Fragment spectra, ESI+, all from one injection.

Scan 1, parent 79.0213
m/z:79.021, int:100, ann:precursor
m/z:63.998, int:63
m/z:61.011, int:21, ann:C2H5S+ (loss of H2O)
m/z:62.019, int:5
m/z:62.990, int:2
ID: [M+H]+ of C2H6OS: Dimethyl sulfoxide, C[S+](C)[O-]. It comes off at 26.1 min.
Candidates for C2H6OS [M+H]+, with the chance of each: Dimethyl sulfoxide, C[S+](C)[O-] 90%; not listed 10%

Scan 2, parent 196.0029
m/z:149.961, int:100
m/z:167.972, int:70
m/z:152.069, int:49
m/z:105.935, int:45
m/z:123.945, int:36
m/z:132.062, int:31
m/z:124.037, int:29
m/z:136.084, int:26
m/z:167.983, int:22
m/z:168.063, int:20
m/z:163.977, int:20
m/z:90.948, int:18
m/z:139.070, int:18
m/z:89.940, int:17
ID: Likely iron adduct ion: FeC4H12O5+. It comes off at 26.1 min.

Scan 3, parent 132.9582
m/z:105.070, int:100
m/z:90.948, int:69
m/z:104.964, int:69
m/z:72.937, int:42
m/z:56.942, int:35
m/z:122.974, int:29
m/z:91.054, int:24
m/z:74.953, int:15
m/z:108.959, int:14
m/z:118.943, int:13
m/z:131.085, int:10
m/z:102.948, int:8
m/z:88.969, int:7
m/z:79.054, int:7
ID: Likely inorganic or metal-containing ion. It comes off at 26.1 min.

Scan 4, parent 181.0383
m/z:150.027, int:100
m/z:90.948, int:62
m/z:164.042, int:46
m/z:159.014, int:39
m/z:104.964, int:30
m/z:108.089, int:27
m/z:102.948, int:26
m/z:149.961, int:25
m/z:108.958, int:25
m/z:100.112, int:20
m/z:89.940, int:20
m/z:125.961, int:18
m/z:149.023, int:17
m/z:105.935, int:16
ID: Likely inorganic or metal-containing ion. A better scan would help confirm this. It comes off at 26.1 min.

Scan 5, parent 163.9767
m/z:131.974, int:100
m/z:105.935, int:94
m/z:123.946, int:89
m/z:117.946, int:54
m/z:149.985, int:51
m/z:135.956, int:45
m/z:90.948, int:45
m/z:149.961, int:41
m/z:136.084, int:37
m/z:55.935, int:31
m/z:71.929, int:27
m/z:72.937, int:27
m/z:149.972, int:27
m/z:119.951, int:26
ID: Likely inorganic or metal-containing ion. It comes off at 26.1 min.

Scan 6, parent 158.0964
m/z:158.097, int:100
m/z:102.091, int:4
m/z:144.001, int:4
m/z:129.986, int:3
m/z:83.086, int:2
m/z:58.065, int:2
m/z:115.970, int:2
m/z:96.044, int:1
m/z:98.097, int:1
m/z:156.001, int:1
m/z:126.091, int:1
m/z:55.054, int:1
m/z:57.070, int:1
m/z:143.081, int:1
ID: Unknown. It comes off at 26.1 min.

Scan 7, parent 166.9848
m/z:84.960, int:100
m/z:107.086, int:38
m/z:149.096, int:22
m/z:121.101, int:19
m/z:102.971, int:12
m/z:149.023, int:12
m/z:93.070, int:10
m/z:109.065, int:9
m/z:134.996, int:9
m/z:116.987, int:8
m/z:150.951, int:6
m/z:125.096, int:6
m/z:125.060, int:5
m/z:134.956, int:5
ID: Likely inorganic or metal-containing ion. A better scan would help confirm this. It comes off at 26.1 min.

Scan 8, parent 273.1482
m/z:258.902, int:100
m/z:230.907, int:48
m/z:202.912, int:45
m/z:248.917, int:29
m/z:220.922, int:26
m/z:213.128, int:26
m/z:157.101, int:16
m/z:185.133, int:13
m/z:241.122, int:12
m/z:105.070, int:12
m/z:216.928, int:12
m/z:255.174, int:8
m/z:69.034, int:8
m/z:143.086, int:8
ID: Precursor loses CH4O to 241.122, C2H4O2 to 213.128. Low-mass fragments fit 157.101 C12H13+, 143.086 C11H11+, 105.070 C8H9+, 69.034 C4H5O+. It comes off at 26.1 min.

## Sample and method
MS platform: Q Exactive HF
Setting: river, Luxembourg monitoring
Extract: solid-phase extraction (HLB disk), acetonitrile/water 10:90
Method: LC-HRMS Q Exactive HF, positive mode
Material: river surface water
Study: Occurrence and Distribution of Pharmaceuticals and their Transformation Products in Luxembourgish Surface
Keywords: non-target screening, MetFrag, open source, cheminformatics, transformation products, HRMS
